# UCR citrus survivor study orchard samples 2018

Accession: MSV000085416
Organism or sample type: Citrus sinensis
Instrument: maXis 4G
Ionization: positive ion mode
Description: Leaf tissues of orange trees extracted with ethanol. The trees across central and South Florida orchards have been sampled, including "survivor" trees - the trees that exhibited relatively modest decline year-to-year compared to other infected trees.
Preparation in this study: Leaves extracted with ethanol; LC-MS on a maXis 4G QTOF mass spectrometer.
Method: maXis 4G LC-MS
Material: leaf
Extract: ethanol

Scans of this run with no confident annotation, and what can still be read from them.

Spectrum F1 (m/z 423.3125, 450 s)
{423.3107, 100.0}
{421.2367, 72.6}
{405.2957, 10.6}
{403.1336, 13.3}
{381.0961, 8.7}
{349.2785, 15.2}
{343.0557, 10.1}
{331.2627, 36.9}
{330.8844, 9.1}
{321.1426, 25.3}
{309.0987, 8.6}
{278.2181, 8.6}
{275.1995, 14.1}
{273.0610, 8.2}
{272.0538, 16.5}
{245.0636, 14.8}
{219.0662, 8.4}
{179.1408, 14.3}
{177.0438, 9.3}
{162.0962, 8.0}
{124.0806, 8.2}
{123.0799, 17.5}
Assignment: Ion formula probably C25H43O5+. A better scan would help confirm this.

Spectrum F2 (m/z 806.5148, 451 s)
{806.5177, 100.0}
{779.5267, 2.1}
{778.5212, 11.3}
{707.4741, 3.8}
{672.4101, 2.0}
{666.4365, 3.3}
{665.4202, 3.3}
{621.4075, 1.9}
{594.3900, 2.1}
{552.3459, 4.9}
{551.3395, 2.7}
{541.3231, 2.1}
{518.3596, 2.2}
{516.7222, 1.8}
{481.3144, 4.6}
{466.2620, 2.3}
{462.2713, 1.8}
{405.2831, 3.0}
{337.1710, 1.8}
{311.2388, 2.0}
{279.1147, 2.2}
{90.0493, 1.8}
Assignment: Neutral losses: CO to 778.5212.

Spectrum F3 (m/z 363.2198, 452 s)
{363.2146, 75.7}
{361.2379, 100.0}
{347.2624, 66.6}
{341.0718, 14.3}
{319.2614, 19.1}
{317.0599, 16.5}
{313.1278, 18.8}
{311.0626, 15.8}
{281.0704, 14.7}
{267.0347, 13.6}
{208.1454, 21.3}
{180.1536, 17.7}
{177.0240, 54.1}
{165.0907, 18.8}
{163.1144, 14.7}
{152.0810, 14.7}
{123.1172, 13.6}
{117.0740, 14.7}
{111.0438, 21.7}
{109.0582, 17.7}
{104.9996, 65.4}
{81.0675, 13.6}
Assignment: By mass alone: 152.0810 C7H10N3O+, 123.1172 C9H15+, 111.0438 C6H7O2+.
